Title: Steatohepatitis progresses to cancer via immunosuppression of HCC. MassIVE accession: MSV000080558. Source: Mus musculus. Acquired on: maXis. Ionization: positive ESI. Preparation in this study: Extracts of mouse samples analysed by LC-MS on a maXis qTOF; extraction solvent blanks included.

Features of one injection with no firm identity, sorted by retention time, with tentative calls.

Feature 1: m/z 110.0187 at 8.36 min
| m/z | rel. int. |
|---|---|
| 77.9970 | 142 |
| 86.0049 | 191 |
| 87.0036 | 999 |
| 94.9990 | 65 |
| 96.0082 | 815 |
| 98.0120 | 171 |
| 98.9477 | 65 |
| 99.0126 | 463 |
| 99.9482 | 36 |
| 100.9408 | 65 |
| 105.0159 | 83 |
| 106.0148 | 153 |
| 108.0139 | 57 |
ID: Reads as magnesium adduct ion (MgC2H7O2Na+).

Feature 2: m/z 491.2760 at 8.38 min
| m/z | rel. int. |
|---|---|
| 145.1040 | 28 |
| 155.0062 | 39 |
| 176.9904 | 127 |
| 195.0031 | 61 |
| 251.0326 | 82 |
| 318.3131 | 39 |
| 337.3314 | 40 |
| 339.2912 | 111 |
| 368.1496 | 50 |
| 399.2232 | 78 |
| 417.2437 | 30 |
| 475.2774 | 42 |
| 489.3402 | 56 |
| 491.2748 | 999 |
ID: Best ion formula, uncertain: C22H45NaO8P+. A better scan would help confirm this.

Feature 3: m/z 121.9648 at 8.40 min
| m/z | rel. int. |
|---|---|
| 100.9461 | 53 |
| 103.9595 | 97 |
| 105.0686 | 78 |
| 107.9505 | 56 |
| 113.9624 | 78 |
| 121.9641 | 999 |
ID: Likely inorganic or metal-containing ion.

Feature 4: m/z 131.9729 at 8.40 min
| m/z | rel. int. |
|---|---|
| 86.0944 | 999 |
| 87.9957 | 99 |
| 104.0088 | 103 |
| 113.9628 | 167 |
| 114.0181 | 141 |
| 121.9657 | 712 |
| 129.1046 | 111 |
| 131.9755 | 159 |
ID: Likely inorganic or metal-containing ion. A better scan would help confirm this.

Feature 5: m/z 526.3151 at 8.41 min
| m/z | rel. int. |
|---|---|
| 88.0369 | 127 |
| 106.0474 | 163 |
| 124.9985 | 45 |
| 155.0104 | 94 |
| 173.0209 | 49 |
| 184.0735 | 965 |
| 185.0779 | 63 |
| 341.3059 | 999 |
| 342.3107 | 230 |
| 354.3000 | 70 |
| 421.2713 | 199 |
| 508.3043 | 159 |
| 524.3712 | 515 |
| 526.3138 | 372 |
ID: The ion is C24H49NO9P+. A better scan would help confirm this.

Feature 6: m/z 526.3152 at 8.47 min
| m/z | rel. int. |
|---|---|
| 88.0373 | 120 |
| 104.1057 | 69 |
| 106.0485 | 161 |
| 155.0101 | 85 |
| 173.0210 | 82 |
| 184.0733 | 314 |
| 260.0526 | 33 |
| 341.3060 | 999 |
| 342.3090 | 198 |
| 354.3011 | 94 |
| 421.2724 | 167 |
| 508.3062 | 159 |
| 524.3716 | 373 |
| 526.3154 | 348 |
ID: The ion is C24H49NO9P+. A better scan would help confirm this.

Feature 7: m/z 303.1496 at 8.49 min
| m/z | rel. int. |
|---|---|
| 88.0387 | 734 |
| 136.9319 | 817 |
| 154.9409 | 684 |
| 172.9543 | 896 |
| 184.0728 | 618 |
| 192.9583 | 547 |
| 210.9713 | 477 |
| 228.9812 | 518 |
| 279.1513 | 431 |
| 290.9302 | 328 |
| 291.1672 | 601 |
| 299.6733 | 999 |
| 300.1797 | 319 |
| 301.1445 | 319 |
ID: Low-mass fragments fit 88.0387 C3H6NO2+.

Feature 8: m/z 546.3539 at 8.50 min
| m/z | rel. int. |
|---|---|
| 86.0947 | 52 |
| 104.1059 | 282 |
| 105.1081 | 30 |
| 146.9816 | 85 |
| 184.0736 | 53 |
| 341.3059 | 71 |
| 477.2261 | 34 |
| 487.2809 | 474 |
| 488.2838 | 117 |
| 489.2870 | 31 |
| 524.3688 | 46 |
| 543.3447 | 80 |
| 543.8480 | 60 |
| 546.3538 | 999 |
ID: The ion is C26H54NNaO7P+. A better scan would help confirm this.

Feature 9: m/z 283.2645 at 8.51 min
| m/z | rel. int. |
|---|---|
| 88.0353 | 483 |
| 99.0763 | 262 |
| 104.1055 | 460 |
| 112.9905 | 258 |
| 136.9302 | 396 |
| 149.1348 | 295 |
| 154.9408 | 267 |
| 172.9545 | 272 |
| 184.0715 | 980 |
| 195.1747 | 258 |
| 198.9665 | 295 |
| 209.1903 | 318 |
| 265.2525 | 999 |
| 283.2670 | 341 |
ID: Losses from the precursor: H2O to 265.2525.

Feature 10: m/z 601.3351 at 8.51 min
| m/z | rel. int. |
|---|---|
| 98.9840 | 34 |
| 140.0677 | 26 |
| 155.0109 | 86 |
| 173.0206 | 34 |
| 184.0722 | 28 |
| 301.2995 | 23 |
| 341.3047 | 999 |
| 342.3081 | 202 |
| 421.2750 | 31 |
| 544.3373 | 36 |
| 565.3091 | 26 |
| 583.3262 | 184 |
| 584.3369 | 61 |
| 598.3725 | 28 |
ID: Tentatively the lipid LPI 18:0 (C27H53O12P, [M+H]+). A better scan would help confirm this.
Fragment ions: 341.3047 C21H41O3+

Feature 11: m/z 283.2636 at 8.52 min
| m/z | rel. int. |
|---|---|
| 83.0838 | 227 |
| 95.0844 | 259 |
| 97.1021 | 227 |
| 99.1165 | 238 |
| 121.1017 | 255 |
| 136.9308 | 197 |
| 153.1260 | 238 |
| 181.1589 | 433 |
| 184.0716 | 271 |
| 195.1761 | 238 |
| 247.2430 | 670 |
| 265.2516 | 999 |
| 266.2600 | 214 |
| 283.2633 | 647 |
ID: The ion is C18H35O2+.

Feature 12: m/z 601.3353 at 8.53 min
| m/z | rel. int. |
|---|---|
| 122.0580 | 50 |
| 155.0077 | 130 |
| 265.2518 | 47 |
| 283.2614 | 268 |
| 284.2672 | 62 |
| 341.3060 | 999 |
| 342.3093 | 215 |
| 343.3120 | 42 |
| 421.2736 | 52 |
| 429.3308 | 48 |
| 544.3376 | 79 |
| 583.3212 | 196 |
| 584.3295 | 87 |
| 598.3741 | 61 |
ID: Best ion formula, uncertain: C27H54O12P+. A better scan would help confirm this.

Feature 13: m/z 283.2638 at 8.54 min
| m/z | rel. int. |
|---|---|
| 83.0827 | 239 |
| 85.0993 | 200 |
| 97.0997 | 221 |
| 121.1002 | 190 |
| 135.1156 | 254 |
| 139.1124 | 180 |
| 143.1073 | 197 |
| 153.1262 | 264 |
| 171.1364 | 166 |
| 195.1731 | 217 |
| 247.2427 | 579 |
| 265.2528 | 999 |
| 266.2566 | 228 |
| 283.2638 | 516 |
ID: The ion is C18H35O2+.

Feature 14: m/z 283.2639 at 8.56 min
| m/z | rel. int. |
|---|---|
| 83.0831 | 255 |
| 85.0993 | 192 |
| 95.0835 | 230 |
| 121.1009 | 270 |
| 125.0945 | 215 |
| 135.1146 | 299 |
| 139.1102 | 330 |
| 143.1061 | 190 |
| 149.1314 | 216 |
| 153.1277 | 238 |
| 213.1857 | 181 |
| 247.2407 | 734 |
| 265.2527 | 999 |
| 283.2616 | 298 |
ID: The ion is C18H35O2+. A better scan would help confirm this.

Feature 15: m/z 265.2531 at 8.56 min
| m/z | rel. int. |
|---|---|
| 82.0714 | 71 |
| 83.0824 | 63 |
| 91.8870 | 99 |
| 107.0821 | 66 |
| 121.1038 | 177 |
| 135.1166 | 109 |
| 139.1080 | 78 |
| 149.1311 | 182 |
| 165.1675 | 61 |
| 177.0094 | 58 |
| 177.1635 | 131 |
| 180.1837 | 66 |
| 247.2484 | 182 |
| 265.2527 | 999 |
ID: Best ion formula, uncertain: C18H33O+.
